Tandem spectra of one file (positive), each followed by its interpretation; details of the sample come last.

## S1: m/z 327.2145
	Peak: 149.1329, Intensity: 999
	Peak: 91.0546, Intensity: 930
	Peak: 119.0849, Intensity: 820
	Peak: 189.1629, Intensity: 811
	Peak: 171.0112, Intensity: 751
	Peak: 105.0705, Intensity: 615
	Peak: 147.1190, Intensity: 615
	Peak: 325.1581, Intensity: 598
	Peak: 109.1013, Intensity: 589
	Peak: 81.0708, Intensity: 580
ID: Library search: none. No formula scored well. Low-mass fragments fit 149.1329 C11H17+, 109.1013 C8H13+, 105.0705 C8H9+, 91.0546 C7H7+. Possible markers: 91.0546 (benzyl or tropylium). Eluted at 227 s.

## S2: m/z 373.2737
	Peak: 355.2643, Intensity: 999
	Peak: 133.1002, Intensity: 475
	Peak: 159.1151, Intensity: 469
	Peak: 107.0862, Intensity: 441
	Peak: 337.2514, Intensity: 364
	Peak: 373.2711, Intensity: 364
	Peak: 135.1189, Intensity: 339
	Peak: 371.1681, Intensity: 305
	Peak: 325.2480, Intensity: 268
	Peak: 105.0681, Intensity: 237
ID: The ion is C24H37O3+. Eluted at 227 s.

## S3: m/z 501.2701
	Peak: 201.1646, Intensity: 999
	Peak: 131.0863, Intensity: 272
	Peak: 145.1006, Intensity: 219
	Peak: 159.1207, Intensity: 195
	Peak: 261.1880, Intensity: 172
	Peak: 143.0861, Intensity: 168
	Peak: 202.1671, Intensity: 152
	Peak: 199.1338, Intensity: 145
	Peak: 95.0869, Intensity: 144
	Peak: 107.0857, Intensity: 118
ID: Ion C25H41O10+, likely [M+H]+ of C25H40O10; structure open. Estimated probability 0.78. Eluted at 229 s.
Peak formulas, by exact mass: 107.0857 C8H11+; 131.0863 C10H11+; 143.0861 C11H11+; 145.1006 C11H13+; 199.1338 C11H19O3+; 201.1646 C15H21+

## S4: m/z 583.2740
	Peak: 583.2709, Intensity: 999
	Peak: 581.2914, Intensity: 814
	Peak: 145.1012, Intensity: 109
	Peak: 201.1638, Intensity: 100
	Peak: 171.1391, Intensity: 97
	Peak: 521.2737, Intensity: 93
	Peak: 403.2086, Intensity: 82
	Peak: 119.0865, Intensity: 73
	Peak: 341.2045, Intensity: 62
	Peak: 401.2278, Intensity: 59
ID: Tentative composition C27H44NaO12+. A better scan would help confirm this. Eluted at 227 s.

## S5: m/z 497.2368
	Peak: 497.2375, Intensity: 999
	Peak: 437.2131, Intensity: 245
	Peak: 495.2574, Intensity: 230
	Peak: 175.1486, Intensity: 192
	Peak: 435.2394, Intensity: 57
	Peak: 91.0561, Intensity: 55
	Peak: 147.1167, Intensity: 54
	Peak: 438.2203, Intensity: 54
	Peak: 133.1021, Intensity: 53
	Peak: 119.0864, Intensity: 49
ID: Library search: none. No formula scored well. Low-mass fragments fit 147.1167 C11H15+. Eluted at 226 s.

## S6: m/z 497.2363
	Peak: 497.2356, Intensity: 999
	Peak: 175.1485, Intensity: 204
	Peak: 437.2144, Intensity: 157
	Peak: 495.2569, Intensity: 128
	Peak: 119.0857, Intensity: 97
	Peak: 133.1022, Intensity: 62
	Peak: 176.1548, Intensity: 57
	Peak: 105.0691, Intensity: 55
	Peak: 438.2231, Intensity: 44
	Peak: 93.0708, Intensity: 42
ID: Tentative composition C23H38NaO10+. Estimated probability 0.68. Eluted at 225 s.
Peak formulas, by exact mass: 93.0708 C7H9+; 105.0691 C8H9+; 119.0857 C9H11+; 133.1022 C10H13+; 175.1485 C13H19+; 437.2144 C21H34NaO8+ (loss of C2H4O2); 438.2231 C21H35NaO8+•; 497.2356 C23H38NaO10+ precursor

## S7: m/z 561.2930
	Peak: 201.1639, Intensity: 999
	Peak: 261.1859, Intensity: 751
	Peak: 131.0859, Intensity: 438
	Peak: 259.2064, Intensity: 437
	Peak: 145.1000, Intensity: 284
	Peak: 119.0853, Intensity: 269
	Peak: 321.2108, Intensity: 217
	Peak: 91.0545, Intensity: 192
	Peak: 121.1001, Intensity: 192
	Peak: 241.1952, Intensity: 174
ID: Tentative composition C27H45O12+. This ion alone may not settle the call. Estimated probability 0.62. Eluted at 227 s.
Peak formulas, by exact mass: 91.0545 C7H7+; 119.0853 C9H11+; 131.0859 C10H11+; 201.1639 C15H21+; 241.1952 C18H25+; 259.2064 C18H27O+; 261.1859 C17H25O2+

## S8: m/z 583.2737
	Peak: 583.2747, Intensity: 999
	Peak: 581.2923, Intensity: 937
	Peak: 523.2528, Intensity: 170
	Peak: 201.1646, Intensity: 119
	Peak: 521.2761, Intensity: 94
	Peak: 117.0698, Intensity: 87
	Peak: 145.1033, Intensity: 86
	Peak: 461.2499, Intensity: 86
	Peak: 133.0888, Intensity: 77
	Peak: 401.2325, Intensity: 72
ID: Tentative composition C27H44NaO12+. A better scan would help confirm this. Eluted at 229 s.

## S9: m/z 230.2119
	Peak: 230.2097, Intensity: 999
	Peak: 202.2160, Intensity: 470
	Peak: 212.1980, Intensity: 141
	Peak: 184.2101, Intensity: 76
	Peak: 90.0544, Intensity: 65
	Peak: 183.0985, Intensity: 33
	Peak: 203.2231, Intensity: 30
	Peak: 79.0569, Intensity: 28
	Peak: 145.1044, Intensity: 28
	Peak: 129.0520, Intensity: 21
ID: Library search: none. No formula scored well. Mass differences fit CO to 202.2160. Low-mass fragments fit 90.0544 C3H8NO2+. Eluted at 225 s.

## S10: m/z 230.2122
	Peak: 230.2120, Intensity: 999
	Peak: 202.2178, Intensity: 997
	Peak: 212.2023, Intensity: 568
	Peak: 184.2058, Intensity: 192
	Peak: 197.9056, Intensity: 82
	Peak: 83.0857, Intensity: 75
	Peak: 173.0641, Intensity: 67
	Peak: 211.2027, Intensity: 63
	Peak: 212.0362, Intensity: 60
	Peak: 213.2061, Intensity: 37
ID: The ion is C13H28NO2+. A better scan would help confirm this. Eluted at 226 s.

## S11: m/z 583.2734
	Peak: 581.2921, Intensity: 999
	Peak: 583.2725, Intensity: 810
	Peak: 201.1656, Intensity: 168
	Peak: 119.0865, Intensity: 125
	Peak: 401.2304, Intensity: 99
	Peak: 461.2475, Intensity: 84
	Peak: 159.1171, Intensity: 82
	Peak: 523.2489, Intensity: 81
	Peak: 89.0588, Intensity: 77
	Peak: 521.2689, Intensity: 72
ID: Tentative composition C27H44NaO12+. A better scan would help confirm this. Eluted at 228 s.

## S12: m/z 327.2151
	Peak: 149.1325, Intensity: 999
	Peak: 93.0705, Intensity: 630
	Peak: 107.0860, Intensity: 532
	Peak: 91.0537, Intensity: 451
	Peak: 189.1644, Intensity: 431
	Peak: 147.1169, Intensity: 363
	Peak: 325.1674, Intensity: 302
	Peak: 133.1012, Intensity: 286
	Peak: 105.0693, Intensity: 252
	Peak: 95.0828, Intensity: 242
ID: Ion C18H31O5+, likely [M+H]+ of C18H30O5; structure open. A better scan would help confirm this. Estimated probability 0.91. Eluted at 226 s.
Peak formulas, by exact mass: 91.0537 C7H7+; 93.0705 C7H9+; 105.0693 C8H9+; 107.0860 C8H11+; 133.1012 C10H13+; 147.1169 C11H15+; 149.1325 C11H17+; 189.1644 C14H21+

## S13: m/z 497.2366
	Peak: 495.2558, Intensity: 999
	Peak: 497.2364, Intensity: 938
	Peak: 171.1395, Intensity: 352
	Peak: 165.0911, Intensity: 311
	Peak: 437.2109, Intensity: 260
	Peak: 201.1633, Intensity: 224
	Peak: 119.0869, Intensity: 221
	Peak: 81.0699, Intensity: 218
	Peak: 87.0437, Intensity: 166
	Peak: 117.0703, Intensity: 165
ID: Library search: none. No formula scored well. Low-mass fragments fit 117.0703 C9H9+, 87.0437 C4H7O2+, 81.0699 C6H9+. Eluted at 228 s.

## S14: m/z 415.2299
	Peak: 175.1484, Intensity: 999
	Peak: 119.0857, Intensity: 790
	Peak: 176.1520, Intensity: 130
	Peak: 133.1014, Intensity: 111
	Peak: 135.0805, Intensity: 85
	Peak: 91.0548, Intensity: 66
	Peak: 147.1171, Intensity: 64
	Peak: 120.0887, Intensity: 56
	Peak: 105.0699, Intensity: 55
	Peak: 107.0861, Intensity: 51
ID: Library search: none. No formula scored well. Low-mass fragments fit 147.1171 C11H15+, 135.0805 C9H11O+, 133.1014 C10H13+, 119.0857 C9H11+, 107.0861 C8H11+, 105.0699 C8H9+, 91.0548 C7H7+. Eluted at 225 s.

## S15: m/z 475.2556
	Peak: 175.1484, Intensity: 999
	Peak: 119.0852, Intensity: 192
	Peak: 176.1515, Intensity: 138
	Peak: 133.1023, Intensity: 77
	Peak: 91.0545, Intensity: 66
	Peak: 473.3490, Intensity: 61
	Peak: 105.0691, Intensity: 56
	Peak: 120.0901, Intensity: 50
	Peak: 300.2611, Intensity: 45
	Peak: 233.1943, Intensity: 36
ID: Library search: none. No formula scored well. Low-mass fragments fit 119.0852 C9H11+, 91.0545 C7H7+. Eluted at 226 s.

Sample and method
Organism: Homo sapiens
Acquired on: maXis
Preparation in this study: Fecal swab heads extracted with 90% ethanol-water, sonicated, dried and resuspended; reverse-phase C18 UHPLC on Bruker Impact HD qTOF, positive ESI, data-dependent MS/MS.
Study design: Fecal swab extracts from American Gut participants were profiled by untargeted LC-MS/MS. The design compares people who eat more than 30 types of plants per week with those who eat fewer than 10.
Sample: material: feces (swab extract); extract: 90% ethanol-water
Study: AMG Veg 500 09222016
